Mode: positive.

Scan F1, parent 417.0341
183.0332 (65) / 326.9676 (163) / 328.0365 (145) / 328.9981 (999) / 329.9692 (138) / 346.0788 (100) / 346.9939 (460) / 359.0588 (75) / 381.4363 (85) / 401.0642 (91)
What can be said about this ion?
Likely inorganic or metal-containing ion. A better scan would help confirm this. Retention time: 3327 s.

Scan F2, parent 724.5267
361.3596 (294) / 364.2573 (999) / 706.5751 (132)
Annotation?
The ion is C41H75NO7P+. A better scan would help confirm this. Retention time: 3336 s.

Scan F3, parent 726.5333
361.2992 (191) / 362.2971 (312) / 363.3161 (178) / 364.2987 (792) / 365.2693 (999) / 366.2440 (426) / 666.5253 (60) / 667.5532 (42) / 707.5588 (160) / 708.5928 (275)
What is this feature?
Ion formula probably C41H75NO7P+. The selected precursor is its M+2 isotope peak. Retention time: 3343 s.

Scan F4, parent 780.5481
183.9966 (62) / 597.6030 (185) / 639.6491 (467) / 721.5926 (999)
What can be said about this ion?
Ion formula probably C42H80NNaO8P+. A better scan would help confirm this. Some main peaks are unassigned, so the spectrum may be mixed. Retention time: 3348 s.

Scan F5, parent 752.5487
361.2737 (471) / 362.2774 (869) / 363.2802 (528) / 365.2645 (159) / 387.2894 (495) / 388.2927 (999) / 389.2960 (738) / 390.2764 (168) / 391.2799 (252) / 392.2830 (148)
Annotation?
Ion formula probably C43H77NO7P+. The selected precursor is its M+2 isotope peak. Retention time: 3362 s.

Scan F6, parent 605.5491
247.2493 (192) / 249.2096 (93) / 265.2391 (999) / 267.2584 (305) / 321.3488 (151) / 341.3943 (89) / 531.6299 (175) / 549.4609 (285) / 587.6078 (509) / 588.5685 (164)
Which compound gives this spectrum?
The ion is C39H73O4+. A better scan would help confirm this. Retention time: 3370 s.

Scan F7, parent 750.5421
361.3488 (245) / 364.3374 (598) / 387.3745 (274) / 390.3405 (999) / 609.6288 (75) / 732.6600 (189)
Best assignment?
The ion is C43H77NO7P+. Class: Glycerophospholipids. A better scan would help confirm this. Retention time: 3371 s.

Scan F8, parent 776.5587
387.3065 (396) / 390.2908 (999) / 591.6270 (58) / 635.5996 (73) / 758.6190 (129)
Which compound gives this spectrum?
The ion is C45H79NO7P+. A better scan would help confirm this. Retention time: 3392 s.

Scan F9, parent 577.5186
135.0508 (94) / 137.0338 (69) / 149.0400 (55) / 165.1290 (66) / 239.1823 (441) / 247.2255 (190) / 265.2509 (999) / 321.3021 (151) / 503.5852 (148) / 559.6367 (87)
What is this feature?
Ion formula probably C37H69O4+. A better scan would help confirm this. Retention time: 3395 s.

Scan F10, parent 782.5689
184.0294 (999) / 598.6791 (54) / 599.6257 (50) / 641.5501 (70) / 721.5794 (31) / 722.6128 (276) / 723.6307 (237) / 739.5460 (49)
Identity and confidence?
Ion formula probably C44H81NO8P+. A better scan would help confirm this. Retention time: 3400 s.

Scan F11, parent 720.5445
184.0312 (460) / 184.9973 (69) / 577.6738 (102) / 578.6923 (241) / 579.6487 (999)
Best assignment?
Ion formula probably C39H77NO8P+. The selected precursor is its M+2 isotope peak. Retention time: 3411 s.

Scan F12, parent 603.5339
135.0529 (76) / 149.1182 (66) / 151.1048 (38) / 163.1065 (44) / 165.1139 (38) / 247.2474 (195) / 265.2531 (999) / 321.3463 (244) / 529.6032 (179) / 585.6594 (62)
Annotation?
Ion formula probably C39H71O4+. Retention time: 3414 s.
Peak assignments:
m/z 265.2531 C18H33O+

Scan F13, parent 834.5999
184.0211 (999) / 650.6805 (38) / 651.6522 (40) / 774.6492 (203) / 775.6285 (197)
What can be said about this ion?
Ion formula probably C48H85NO8P+. Retention time: 3418 s.

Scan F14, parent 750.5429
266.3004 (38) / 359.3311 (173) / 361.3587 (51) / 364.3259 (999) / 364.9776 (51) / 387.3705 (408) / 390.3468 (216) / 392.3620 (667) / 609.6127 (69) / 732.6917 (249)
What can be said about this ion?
The ion is C43H77NO7P+. Class: Glycerophospholipids. A better scan would help confirm this. Retention time: 3437 s.
Peak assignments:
m/z 359.3311 C25H43O+

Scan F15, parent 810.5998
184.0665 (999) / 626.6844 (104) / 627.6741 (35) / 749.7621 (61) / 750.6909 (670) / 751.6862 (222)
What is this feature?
Ion formula probably C46H85NO8P+. Retention time: 3455 s.

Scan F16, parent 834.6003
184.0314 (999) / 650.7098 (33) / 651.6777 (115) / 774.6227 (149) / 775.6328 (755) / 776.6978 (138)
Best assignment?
Likely the lipid PC 40:6 (C48H84NO8P, [M+H]+). Retention time: 3485 s.

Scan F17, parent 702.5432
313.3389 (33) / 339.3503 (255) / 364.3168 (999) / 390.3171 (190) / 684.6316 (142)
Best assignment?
The ion is C39H77NO7P+. A better scan would help confirm this. Some main peaks are unassigned, so the spectrum may be mixed. Retention time: 3497 s.

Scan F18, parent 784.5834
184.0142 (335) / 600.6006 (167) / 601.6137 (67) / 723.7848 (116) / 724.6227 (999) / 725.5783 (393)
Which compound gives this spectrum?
Ion formula probably C44H83NO8P+. A better scan would help confirm this. Some main peaks are unassigned, so the spectrum may be mixed. Retention time: 3500 s.

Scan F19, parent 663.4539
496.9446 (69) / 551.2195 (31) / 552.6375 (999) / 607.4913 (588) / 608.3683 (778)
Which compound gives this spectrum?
The ion is C42H64O4P+. A better scan would help confirm this. Some main peaks are unassigned, so the spectrum may be mixed. Retention time: 3512 s.

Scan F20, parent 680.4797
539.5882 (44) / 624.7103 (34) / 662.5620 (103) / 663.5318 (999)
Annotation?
Ion formula probably C42H67NO4P+. This ion alone may not settle the call. Some main peaks are unassigned, so the spectrum may be mixed. Retention time: 3514 s.

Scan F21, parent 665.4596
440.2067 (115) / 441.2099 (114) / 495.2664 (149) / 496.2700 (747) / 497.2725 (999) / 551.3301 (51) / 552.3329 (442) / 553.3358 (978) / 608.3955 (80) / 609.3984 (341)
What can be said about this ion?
Ion formula probably C42H64O4P+. The selected precursor is its M+2 isotope peak. Retention time: 3514 s.

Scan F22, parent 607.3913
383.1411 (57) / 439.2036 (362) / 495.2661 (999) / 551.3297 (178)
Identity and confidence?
Likely formula C38H55O4P ([M+H]+, ion C38H56O4P+). Class: Organic phosphoric acids and derivatives. Retention time: 3517 s.
Structure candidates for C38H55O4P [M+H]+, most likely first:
CC(C)(C)c1ccc(OP(=O)(Oc2ccc(C(C)(C)C)cc2C(C)(C)C)Oc2ccc(C(C)(C)C)cc2C(C)(C)C)cc1 (in silico): 16%
(2-tert-butylphenyl) bis(2,4-ditert-butylphenyl) phosphate, CC(C)(C)c1ccc(OP(=O)(Oc2ccccc2C(C)(C)C)Oc2ccc(C(C)(C)C)cc2C(C)(C)C)c(C(C)(C)C)c1: 4%
none of these: 80%
Peak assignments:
m/z 551.3297 C34H48O4P+ loss of C4H8
m/z 495.2661 C30H40O4P+
m/z 439.2036 C26H32O4P+
m/z 383.1411 C22H24O4P+

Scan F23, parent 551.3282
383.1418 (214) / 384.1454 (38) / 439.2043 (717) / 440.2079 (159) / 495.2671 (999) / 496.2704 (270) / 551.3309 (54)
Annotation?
Likely formula C34H47O4P ([M+H]+, ion C34H48O4P+). Retention time: 3518 s.
Structure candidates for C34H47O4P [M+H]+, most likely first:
bis(2,4-ditert-butylphenyl) phenyl phosphate, CC(C)(C)c1ccc(OP(=O)(Oc2ccccc2)Oc2ccc(C(C)(C)C)cc2C(C)(C)C)c(C(C)(C)C)c1: 19%
CC(C)(C)c1ccc(OP(=O)(Oc2ccc(C(C)(C)C)cc2)Oc2ccc(C(C)(C)C)cc2C(C)(C)C)cc1 (in silico): 3%
none of these: 78%
Peak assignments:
m/z 551.3309 precursor
m/z 495.2671 C30H40O4P+ loss of C4H8
m/z 439.2043 C26H32O4P+
m/z 383.1418 C22H24O4P+

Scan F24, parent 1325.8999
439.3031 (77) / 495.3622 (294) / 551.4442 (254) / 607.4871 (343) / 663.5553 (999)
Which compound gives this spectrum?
Ion formula probably C84H127O8P2+. This ion alone may not settle the call. Some main peaks are unassigned, so the spectrum may be mixed. Retention time: 3520 s.

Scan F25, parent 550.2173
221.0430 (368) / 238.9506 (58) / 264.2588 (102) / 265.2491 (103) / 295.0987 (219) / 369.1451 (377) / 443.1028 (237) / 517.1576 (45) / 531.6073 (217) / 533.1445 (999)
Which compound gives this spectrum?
Likely siloxane background ion. A better scan would help confirm this. Retention time: 3523 s.

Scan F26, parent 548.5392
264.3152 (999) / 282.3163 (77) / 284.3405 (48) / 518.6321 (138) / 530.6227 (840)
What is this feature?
The ion is C36H70NO2+. A better scan would help confirm this. Some main peaks are unassigned, so the spectrum may be mixed. Retention time: 3529 s.

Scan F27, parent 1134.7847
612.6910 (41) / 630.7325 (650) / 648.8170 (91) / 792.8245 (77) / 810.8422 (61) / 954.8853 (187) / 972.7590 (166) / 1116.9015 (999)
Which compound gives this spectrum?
Ion formula probably C60H112NO18+. A better scan would help confirm this. Some main peaks are unassigned, so the spectrum may be mixed. Retention time: 3532 s.

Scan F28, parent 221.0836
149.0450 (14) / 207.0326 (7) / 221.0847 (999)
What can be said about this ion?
Likely siloxane background ion. Retention time: 3532 s.

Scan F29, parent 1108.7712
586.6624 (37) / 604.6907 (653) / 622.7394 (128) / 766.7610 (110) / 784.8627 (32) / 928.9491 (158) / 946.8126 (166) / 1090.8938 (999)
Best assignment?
Ion formula probably C58H110NO18+. A better scan would help confirm this. Some main peaks are unassigned, so the spectrum may be mixed. Retention time: 3535 s.

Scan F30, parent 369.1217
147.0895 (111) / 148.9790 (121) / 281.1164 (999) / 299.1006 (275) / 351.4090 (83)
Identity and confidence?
Likely siloxane background ion. A better scan would help confirm this. Retention time: 3541 s.

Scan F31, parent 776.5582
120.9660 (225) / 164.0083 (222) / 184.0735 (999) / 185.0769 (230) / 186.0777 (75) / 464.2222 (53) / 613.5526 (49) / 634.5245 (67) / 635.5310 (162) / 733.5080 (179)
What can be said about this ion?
The ion is C45H79NO7P+. Class: Glycerophospholipids. A better scan would help confirm this. Retention time: 3546 s.
Peak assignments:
m/z 613.5526 C41H73O3+
m/z 184.0735 C5H15NO4P+

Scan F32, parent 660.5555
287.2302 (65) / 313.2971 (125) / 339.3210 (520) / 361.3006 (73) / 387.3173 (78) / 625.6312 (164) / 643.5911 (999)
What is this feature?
The ion is C41H74NO5+. A better scan would help confirm this. Some main peaks are unassigned, so the spectrum may be mixed. Retention time: 3551 s.

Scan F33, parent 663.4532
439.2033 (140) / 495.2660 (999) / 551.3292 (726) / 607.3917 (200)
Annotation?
Likely Tris(2,4-di-tert-butylphenyl)phosphate, CC(C)(C)c1ccc(OP(=O)(Oc2ccc(C(C)(C)C)cc2C(C)(C)C)Oc2ccc(C(C)(C)C)cc2C(C)(C)C)c(C(C)(C)C)c1 (C42H63O4P, [M+H]+). Class: Organic phosphoric acids and derivatives. Retention time: 3569 s.
Structure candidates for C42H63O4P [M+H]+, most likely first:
Tris(2,4-di-tert-butylphenyl)phosphate, CC(C)(C)c1ccc(OP(=O)(Oc2ccc(C(C)(C)C)cc2C(C)(C)C)Oc2ccc(C(C)(C)C)cc2C(C)(C)C)c(C(C)(C)C)c1: 80%
tris(3,5-ditert-butylphenyl) phosphate, CC(C)(C)c1cc(OP(=O)(Oc2cc(C(C)(C)C)cc(C(C)(C)C)c2)Oc2cc(C(C)(C)C)cc(C(C)(C)C)c2)cc(C(C)(C)C)c1: 4%
none of these: 16%
Peak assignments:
m/z 607.3917 C38H56O4P+ loss of C4H8
m/z 551.3292 C34H48O4P+
m/z 495.2660 C30H40O4P+
m/z 439.2033 C26H32O4P+

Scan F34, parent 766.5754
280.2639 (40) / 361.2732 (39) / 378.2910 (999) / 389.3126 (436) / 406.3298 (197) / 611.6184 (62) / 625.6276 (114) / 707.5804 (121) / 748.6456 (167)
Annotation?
Ion formula probably C44H81NO7P+. A better scan would help confirm this. Retention time: 3582 s.
Peak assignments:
m/z 406.3298 C25H44NO3+

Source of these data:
Organism or sample type: Homo sapiens
Acquired on: LTQ Orbitrap Velos
Time: 0 h
Method: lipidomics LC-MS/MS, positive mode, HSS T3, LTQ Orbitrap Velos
Treatment: mock infection (no virus)
Material: primary lung fibroblasts
Title: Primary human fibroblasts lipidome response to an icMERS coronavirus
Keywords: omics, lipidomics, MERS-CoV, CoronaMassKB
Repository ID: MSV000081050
